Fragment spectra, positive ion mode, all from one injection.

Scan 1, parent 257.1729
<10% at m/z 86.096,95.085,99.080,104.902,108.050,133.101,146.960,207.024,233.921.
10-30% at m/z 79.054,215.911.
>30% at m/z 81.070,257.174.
Tentative composition C14H25O4+. This spectrum alone may not be enough to confirm it. Confidence 0.67. RT = 51 s.
Peak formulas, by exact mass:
  79.054 = C6H7+ (loss of C8H18O4)
  81.070 = C6H9+ (loss of C8H16O4)
  95.085 = C7H11+ (loss of C7H14O4)
  99.080 = C6H11O+ (loss of C8H14O3)
  133.101 = C10H13+ (loss of C4H12O4)
  257.174 = C14H25O4+ (precursor)

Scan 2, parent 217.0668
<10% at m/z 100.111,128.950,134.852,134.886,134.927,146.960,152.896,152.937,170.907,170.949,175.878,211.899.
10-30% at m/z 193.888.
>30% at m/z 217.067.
Tentative composition C7H14NaO6+. This spectrum alone may not be enough to confirm it. RT = 52 s

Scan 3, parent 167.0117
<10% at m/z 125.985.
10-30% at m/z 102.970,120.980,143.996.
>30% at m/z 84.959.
Likely inorganic or metal-containing ion. Confidence 0.80. RT = 55 s

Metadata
Source given for the study: environmental samples
Mass spectrometer: Q Exactive
Time: time point B
Bloom: 2
Setting: BEAST 2018 mesocosm experiment
Material: sea spray aerosol
Dataset: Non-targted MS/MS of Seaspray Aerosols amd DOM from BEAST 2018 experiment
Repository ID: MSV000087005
